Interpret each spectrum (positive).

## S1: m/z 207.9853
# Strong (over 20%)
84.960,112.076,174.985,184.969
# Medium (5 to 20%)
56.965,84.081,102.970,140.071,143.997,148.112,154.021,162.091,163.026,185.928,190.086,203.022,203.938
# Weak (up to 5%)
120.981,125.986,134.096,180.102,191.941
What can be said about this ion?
Probably not a sample metabolite as such: calcium adduct ion, CaC6H6N3OS+. Estimated probability 0.63. RT 1.8 min.

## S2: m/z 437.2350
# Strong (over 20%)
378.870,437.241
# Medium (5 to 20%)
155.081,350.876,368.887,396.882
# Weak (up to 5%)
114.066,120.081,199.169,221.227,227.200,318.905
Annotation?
Low-mass fragments fit 120.081 C8H10N+, 114.066 C4H8N3O+. No confident formula. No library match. RT 1.8 min.

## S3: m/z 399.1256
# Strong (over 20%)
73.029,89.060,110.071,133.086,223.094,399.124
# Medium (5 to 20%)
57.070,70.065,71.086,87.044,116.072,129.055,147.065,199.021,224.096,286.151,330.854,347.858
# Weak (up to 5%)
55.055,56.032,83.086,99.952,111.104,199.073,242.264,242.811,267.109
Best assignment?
Ion C16H24NaO10+, likely [M+Na]+ of C16H24O10; structure open. Estimated probability 0.77. RT 1.8 min.
Fragment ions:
- 399.124: precursor
- 223.094: C10H16NaO4+ loss of C6H8O6
- 199.073: C11H12NaO2+
- 199.021: C6H8NaO6+
- 147.065: C6H11O4+
- 129.055: C6H9O3+
- 89.060: C4H9O2+
- 87.044: C4H7O2+
- 73.029: C3H5O2+
- 71.086: C5H11+
- 57.070: C4H9+

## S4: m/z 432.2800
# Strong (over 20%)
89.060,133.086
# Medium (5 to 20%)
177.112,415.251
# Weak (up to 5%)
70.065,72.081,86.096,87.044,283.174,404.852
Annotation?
Likely Nonaethylene glycol, OCCOCCOCCOCCOCCOCCOCCOCCOCCO (C18H38O10, [M+NH4]+). Likely class: Organooxygen compounds. Estimated probability 0.87. RT 1.7 min.
Candidates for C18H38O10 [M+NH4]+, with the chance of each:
- Nonaethylene glycol, OCCOCCOCCOCCOCCOCCOCCOCCOCCO (0.87)
- something else (0.13)
Fragment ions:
- 415.251: C18H39O10+ loss of NH3
- 283.174: C12H27O7+ (*OCCOCCOCCOCCOCCOCCO)
- 89.060: C4H9O2+ (*CCOCCO)
- 87.044: C4H7O2+

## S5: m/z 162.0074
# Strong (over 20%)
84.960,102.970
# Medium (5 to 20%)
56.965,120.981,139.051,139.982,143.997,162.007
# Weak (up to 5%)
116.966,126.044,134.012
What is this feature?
Likely metal adduct ion. Estimated probability 0.64. RT 1.8 min.

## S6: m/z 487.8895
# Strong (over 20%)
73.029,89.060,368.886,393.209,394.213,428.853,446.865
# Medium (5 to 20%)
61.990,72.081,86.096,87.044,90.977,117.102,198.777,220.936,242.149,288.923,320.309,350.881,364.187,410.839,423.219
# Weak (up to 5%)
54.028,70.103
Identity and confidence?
Likely inorganic or metal-containing ion. This scan alone may not settle the call. Estimated probability 0.77. RT 1.8 min.

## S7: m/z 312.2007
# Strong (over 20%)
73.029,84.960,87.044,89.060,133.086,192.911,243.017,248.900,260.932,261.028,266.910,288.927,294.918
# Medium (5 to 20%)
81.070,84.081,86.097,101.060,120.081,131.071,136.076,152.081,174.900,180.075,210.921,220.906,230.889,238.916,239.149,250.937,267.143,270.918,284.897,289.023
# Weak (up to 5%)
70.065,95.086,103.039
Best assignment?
Ion formula probably C13H30NO7+. Some main peaks are unassigned, so the spectrum may be mixed. RT 1.8 min.

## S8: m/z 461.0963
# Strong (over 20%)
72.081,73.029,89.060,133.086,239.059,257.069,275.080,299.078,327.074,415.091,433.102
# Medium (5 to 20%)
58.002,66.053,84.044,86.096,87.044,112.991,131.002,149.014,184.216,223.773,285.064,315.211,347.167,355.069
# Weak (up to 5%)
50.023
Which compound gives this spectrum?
Losses from the precursor: CO to 433.102, CH2O2 to 415.091, C6H8O6 to 285.064. Formula candidates: C16H21N4O10S+, score 0.61; C24H17N2O8+, score 0.37. Top candidate: [M+H]+ of C16H20N4O10S. Assuming C16H21N4O10S+: fragments: 433.102 C15H21N4O9S+, 415.091 C15H19N4O8S+, 112.991 CH5O4S+, 89.060 C4H9O2+, 87.044 C4H7O2+, 86.096 C5H12N+, 84.044 C4H6NO+, 73.029 C3H5O2+, 72.081 C4H10N+. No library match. RT 1.8 min.

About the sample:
Species: Homo sapiens
Instrument: Q Exactive
Study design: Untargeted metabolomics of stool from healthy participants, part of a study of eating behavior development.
Material: stool
Extract: ethanol-water (9:1)
Method: C18 RP-UHPLC, Q Exactive, positive mode
Clinical group: healthy
Data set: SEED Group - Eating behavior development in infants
